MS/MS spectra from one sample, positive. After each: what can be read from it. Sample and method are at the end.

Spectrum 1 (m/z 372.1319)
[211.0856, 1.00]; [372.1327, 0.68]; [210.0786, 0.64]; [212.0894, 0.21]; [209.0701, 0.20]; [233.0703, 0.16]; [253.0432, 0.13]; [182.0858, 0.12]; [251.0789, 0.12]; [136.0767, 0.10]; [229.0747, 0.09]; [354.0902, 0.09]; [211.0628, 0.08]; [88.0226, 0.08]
Tentatively O=C(Nc1cccc(C(F)(F)F)c1)c1ccccc1NCc1ccncc1 (C20H16F3N3O, [M+H]+). This scan alone may not settle the call. (p = 0.62). tR 3.4 min.
Peaks: 209.0701 = C13H9N2O+; 210.0786 = C13H10N2O+•; 211.0856 = C13H11N2O+; 229.0747 = C16H9N2+; 233.0703 = C15H9N2O+; 251.0789 = C13H10F3N2+; 372.1327 = C20H17F3N3O+ precursor
Ranked candidates for C20H16F3N3O [M+H]+: O=C(Nc1cccc(C(F)(F)F)c1)c1ccccc1NCc1ccncc1: 0.62; none of these: 0.38

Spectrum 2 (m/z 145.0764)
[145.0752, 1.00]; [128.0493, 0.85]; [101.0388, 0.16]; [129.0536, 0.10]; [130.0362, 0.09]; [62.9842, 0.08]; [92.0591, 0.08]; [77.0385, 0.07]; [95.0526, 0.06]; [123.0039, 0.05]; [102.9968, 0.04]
C9H9N2+; most likely C9H8N2 as [M+H]+. No structure assigned. This scan alone may not settle the call. (p = 0.90). tR 3.0 min.
Peaks: 77.0385 = C6H5+ loss of C3H4N2; 101.0388 = C8H5+ loss of CH4N2; 128.0493 = C9H6N+ loss of NH3; 145.0752 = C9H9N2+ precursor
Ranked candidates for C9H8N2 [M+H]+: 2-aminoquinoline, Nc1ccc2ccccc2n1: 0.20; 4-Aminoquinoline, Nc1ccnc2ccccc12: 0.12; 8-Aminoquinoline, Nc1cccc2cccnc12: 0.06; isoquinolin-1-amine, Nc1nccc2ccccc12: 0.03; none of these: 0.59

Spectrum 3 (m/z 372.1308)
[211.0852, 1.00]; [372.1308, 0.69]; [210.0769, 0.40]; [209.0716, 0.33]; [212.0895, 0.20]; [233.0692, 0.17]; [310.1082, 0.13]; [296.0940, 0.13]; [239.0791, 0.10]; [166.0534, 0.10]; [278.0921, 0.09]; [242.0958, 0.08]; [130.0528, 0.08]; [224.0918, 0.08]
[M+H]+ of C20H16F3N3O, probably O=C(Nc1cccc(C(F)(F)F)c1)c1ccccc1NCc1ccncc1. (p = 0.70). tR 2.8 min.
Peaks: 209.0716 = C13H9N2O+; 211.0852 = C13H11N2O+ (*C(=O)c1ccccc1NCc1ccncc1); 239.0791 = C12H10F3N2+; 242.0958 = C18H12N+
Ranked candidates for C20H16F3N3O [M+H]+: O=C(Nc1cccc(C(F)(F)F)c1)c1ccccc1NCc1ccncc1: 0.70; none of these: 0.30

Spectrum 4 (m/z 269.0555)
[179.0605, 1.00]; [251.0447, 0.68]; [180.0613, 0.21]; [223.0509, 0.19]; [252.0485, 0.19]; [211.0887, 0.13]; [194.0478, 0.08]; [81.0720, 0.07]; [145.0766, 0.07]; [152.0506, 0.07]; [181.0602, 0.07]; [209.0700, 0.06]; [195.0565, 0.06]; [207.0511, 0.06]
[M+H]+ of C14H8N2O4, probably Phenazine-1,6-dicarboxylic acid, O=C(O)c1cccc2nc3c(C(=O)O)cccc3nc12. (p = 0.74). tR 3.6 min.
Peaks: 179.0605 = C12H7N2+ loss of C2H2O4; 223.0509 = C13H7N2O2+ loss of CH2O2
Ranked candidates for C14H8N2O4 [M+H]+: Phenazine-1,6-dicarboxylic acid, O=C(O)c1cccc2nc3c(C(=O)O)cccc3nc12: 0.74; none of these: 0.26

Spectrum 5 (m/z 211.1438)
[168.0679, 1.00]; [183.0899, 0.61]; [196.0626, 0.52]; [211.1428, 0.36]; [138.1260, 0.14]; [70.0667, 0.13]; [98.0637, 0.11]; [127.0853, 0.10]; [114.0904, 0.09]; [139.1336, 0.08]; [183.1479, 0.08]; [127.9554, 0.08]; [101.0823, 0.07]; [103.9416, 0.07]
Best ion formula, uncertain: C11H19N2O2+. This scan alone may not settle the call. Some main peaks are unassigned, so the spectrum may be mixed. tR 2.8 min.

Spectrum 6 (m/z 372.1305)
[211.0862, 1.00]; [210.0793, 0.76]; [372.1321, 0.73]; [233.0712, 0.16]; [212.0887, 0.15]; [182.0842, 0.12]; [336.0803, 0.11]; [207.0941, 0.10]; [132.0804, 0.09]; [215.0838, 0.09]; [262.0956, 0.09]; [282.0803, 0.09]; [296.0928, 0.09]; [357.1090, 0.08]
[M+H]+ of C20H16F3N3O, probably O=C(Nc1cccc(C(F)(F)F)c1)c1ccccc1NCc1ccncc1. (p = 0.70). tR 2.9 min.
Peaks: 132.0804 = C9H10N+; 210.0793 = C13H10N2O+•; 211.0862 = C13H11N2O+ (*C(=O)c1ccccc1NCc1ccncc1); 233.0712 = C15H9N2O+; 372.1321 = C20H17F3N3O+ precursor
Ranked candidates for C20H16F3N3O [M+H]+: O=C(Nc1cccc(C(F)(F)F)c1)c1ccccc1NCc1ccncc1: 0.70; none of these: 0.30

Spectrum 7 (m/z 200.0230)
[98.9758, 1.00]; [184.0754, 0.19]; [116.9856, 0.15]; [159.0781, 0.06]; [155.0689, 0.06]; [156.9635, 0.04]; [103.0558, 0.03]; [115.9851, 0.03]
Reads as calcium adduct ion (CaC6H10NO4+). (p = 0.62). tR 3.2 min.

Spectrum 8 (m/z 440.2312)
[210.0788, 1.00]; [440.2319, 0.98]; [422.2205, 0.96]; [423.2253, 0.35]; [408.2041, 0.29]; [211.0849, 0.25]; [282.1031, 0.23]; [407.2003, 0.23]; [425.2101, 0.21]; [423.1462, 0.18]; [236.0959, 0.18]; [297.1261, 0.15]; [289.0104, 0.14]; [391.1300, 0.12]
Best ion formula, uncertain: C28H30N3O2+. (p = 0.53). tR 3.6 min.
Peaks: 210.0788 = C13H10N2O+•; 297.1261 = C22H17O+; 407.2003 = C27H25N3O+•; 422.2205 = C28H28N3O+ loss of H2O; 425.2101 = C27H27N3O2+•; 440.2319 = C28H30N3O2+ precursor

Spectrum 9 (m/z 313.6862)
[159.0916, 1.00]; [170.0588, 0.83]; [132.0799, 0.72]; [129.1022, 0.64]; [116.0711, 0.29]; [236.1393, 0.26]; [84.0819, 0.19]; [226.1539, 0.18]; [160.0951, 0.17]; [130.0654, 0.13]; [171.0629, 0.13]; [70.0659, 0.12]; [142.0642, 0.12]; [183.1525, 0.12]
Formula: undetermined. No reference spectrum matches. tR 3.0 min.

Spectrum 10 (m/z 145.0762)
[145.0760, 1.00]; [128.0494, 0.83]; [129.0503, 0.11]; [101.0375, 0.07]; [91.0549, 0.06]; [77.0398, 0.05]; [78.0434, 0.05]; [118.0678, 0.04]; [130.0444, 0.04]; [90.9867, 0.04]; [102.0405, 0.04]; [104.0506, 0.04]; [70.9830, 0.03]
C9H9N2+; most likely C9H8N2 as [M+H]+. No structure assigned. This scan alone may not settle the call. (p = 0.92). tR 3.0 min.
Peaks: 91.0549 = C7H7+ loss of C2H2N2; 101.0375 = C8H5+ loss of CH4N2; 128.0494 = C9H6N+ loss of NH3; 145.0760 = C9H9N2+ precursor
Ranked candidates for C9H8N2 [M+H]+: 2-aminoquinoline, Nc1ccc2ccccc2n1: 0.22; 4-Aminoquinoline, Nc1ccnc2ccccc12: 0.14; 8-Aminoquinoline, Nc1cccc2cccnc12: 0.07; isoquinolin-1-amine, Nc1nccc2ccccc12: 0.03; none of these: 0.54

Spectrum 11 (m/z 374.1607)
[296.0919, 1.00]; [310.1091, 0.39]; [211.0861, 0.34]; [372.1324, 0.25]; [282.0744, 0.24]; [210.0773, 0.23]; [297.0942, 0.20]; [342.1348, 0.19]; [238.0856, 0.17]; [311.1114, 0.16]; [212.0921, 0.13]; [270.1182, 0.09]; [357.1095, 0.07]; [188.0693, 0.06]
Best ion formula, uncertain: C20H24NO6+. tR 3.0 min.

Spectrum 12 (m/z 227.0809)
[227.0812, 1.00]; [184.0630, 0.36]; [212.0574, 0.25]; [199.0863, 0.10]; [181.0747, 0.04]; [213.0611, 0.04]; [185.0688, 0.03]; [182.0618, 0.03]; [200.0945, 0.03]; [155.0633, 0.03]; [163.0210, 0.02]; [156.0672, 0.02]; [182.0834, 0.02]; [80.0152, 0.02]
C13H11N2O2+; most likely C13H10N2O2 as [M+H]+. No structure assigned. This scan alone may not settle the call. (p = 0.79). tR 2.9 min.
Peaks: 181.0747 = C12H9N2+ loss of CH2O2; 184.0630 = C11H8N2O+•; 199.0863 = C12H11N2O+ loss of CO; 212.0574 = C12H8N2O2+•; 227.0812 = C13H11N2O2+ precursor

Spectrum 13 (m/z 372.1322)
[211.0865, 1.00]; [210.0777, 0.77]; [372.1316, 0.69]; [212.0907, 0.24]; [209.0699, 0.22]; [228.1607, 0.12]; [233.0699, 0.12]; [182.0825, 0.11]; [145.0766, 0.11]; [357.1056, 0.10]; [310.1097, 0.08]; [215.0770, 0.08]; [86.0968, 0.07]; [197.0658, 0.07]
Tentatively O=C(Nc1cccc(C(F)(F)F)c1)c1ccccc1NCc1ccncc1 (C20H16F3N3O, [M+H]+). This scan alone may not settle the call. (p = 0.64). tR 2.8 min.
Peaks: 86.0968 = C5H12N+; 182.0825 = C12H10N2+•; 209.0699 = C13H9N2O+; 210.0777 = C13H10N2O+•; 211.0865 = C13H11N2O+; 233.0699 = C15H9N2O+; 372.1316 = C20H17F3N3O+ precursor
Ranked candidates for C20H16F3N3O [M+H]+: O=C(Nc1cccc(C(F)(F)F)c1)c1ccccc1NCc1ccncc1: 0.64; none of these: 0.36

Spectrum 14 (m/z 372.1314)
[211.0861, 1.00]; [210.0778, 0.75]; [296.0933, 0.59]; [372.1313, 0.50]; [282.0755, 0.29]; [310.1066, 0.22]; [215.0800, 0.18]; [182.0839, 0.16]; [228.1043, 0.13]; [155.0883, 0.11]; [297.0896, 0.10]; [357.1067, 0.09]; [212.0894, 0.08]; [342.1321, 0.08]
Tentatively O=C(Nc1cccc(C(F)(F)F)c1)c1ccccc1NCc1ccncc1 (C20H16F3N3O, [M+H]+). This scan alone may not settle the call. (p = 0.64). tR 3.0 min.
Peaks: 210.0778 = C13H10N2O+•; 211.0861 = C13H11N2O+; 228.1043 = C14H13FN2+•; 372.1313 = C20H17F3N3O+ precursor
Ranked candidates for C20H16F3N3O [M+H]+: O=C(Nc1cccc(C(F)(F)F)c1)c1ccccc1NCc1ccncc1: 0.64; none of these: 0.36

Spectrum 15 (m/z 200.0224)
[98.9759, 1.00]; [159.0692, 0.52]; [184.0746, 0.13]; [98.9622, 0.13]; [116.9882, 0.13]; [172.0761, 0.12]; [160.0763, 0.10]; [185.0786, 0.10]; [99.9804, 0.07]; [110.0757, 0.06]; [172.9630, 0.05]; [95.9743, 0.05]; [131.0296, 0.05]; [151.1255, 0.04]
Likely inorganic or metal-containing ion. (p = 0.80). tR 3.6 min.

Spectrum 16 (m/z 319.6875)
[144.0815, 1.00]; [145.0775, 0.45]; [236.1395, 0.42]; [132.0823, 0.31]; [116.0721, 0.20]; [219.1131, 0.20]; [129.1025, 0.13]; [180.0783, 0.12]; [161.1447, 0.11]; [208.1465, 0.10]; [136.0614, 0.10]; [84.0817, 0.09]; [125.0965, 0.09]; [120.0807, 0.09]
Formula: undetermined. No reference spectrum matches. tR 3.2 min.

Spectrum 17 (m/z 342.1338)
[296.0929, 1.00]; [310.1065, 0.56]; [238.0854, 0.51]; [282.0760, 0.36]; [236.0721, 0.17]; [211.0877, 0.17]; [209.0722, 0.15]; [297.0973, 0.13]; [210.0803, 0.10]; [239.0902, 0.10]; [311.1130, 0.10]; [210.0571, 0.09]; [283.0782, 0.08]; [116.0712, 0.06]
Best ion formula, uncertain: C19H20NO5+. This scan alone may not settle the call. tR 3.1 min.

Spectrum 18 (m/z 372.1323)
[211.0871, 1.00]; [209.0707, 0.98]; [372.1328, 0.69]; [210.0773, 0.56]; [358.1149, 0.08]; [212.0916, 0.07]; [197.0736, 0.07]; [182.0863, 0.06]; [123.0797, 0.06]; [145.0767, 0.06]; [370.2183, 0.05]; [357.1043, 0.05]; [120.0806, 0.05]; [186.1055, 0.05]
Tentatively O=C(Nc1cccc(C(F)(F)F)c1)c1ccccc1NCc1ccncc1 (C20H16F3N3O, [M+H]+). This scan alone may not settle the call. (p = 0.57). tR 3.6 min.
Peaks: 120.0806 = C8H10N+; 123.0797 = C8H11O+; 209.0707 = C13H9N2O+; 211.0871 = C13H11N2O+; 358.1149 = C19H15F3N3O+ loss of CH2; 372.1328 = C20H17F3N3O+ precursor
Ranked candidates for C20H16F3N3O [M+H]+: O=C(Nc1cccc(C(F)(F)F)c1)c1ccccc1NCc1ccncc1: 0.57; none of these: 0.43

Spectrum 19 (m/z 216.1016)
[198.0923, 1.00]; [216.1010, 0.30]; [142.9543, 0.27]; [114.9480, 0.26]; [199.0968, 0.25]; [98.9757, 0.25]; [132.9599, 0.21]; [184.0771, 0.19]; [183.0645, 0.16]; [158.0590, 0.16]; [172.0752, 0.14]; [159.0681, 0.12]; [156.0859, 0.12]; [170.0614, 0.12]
Best ion formula, uncertain: C13H14NO2+. This scan alone may not settle the call. tR 3.6 min.

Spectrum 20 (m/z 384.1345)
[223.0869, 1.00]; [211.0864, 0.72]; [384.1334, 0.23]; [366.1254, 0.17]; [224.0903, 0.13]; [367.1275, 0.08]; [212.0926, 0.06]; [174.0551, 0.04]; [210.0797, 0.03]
Best ion formula, uncertain: C23H18N3O3+. This scan alone may not settle the call. (p = 0.72). tR 3.6 min.
Peaks: 174.0551 = C10H8NO2+; 211.0864 = C13H11N2O+; 223.0869 = C14H11N2O+; 384.1334 = C23H18N3O3+ precursor

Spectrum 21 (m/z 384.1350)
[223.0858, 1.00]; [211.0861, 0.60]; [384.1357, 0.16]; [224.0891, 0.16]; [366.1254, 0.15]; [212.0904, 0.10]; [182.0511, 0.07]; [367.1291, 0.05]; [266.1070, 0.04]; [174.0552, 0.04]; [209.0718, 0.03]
Best ion formula, uncertain: C23H18N3O3+. This scan alone may not settle the call. (p = 0.69). tR 3.6 min.
Peaks: 211.0861 = C13H11N2O+; 223.0858 = C14H11N2O+; 384.1357 = C23H18N3O3+ precursor

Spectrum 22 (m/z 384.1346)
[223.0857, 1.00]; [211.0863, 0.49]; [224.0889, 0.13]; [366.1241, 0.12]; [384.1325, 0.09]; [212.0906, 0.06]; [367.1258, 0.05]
Best ion formula, uncertain: C23H18N3O3+. This scan alone may not settle the call. (p = 0.57). tR 3.6 min.
Peaks: 211.0863 = C13H11N2O+; 223.0857 = C14H11N2O+; 366.1241 = C23H16N3O2+ loss of H2O; 384.1325 = C23H18N3O3+ precursor

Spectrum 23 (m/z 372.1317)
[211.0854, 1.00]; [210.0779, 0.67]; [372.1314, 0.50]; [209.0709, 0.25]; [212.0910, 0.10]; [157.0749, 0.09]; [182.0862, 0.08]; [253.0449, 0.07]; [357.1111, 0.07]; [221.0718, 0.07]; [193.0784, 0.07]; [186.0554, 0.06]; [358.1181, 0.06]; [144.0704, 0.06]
Tentatively O=C(Nc1cccc(C(F)(F)F)c1)c1ccccc1NCc1ccncc1 (C20H16F3N3O, [M+H]+). This scan alone may not settle the call. (p = 0.64). tR 3.4 min.
Peaks: 157.0749 = C10H9N2+; 209.0709 = C13H9N2O+; 210.0779 = C13H10N2O+•; 211.0854 = C13H11N2O+; 253.0449 = C16H7F2O+; 372.1314 = C20H17F3N3O+ precursor
Ranked candidates for C20H16F3N3O [M+H]+: O=C(Nc1cccc(C(F)(F)F)c1)c1ccccc1NCc1ccncc1: 0.64; none of these: 0.36

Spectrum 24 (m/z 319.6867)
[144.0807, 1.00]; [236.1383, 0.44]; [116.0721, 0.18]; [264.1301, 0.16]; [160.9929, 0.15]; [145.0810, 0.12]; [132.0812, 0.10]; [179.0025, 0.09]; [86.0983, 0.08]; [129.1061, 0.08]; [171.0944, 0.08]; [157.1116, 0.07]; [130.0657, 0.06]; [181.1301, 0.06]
Formula: undetermined. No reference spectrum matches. tR 3.2 min.

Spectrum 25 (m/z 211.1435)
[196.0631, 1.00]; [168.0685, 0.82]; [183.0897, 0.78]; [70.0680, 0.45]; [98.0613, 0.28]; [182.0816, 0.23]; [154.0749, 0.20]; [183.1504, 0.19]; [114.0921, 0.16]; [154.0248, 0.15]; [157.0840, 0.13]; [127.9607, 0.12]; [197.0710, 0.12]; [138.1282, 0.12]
Ion formula C11H19N2O2+; adduct and structure open. This scan alone may not settle the call. Some main peaks are unassigned, so the spectrum may be mixed. tR 2.8 min.

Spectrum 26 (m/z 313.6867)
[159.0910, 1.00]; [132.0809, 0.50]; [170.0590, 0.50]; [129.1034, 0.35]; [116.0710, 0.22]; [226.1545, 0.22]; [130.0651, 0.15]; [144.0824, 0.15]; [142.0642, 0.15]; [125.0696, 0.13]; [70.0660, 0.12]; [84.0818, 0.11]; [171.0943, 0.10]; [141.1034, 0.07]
Formula: undetermined. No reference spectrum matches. tR 2.9 min.

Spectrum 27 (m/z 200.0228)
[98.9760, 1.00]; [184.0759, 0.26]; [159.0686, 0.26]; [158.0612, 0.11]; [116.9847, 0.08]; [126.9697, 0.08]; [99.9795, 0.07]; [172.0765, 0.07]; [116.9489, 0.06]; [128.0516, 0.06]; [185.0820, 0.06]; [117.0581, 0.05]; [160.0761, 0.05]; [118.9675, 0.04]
Reads as calcium adduct ion (CaC6H10NO4+). (p = 0.62). tR 3.5 min.

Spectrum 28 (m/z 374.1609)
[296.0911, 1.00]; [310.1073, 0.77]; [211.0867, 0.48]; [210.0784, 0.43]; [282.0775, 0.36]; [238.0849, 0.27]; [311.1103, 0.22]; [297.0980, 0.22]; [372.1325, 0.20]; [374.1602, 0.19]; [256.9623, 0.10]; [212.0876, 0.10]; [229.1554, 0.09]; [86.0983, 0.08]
Best ion formula, uncertain: C20H24NO6+. (p = 0.74). tR 3.0 min.
Peaks: 238.0849 = C15H12NO2+; 296.0911 = C17H14NO4+ loss of C3H10O2; 297.0980 = C17H15NO4+•; 310.1073 = C18H16NO4+ loss of C2H8O2; 374.1602 = C20H24NO6+ precursor

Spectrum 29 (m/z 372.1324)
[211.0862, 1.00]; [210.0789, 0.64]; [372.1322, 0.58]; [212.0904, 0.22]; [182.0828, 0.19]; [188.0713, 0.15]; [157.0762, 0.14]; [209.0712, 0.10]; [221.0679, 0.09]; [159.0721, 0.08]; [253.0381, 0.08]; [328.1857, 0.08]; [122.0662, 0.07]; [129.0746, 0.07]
Tentatively O=C(Nc1cccc(C(F)(F)F)c1)c1ccccc1NCc1ccncc1 (C20H16F3N3O, [M+H]+). This scan alone may not settle the call. (p = 0.57). tR 3.3 min.
Peaks: 159.0721 = C7H9F2N2+; 182.0828 = C12H10N2+•; 209.0712 = C13H9N2O+; 210.0789 = C13H10N2O+•; 211.0862 = C13H11N2O+; 372.1322 = C20H17F3N3O+ precursor
Ranked candidates for C20H16F3N3O [M+H]+: O=C(Nc1cccc(C(F)(F)F)c1)c1ccccc1NCc1ccncc1: 0.57; none of these: 0.43

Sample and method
Organism or sample type: Pseudomonas aeruginosa
Instrument: impact
Strain: PAO1
Time: 72 h
Porcine gastric mucin % w/v: 0.5
Medium: Romling artificial sputum medium
Setting: static 24-well plate, 37 C
Dataset: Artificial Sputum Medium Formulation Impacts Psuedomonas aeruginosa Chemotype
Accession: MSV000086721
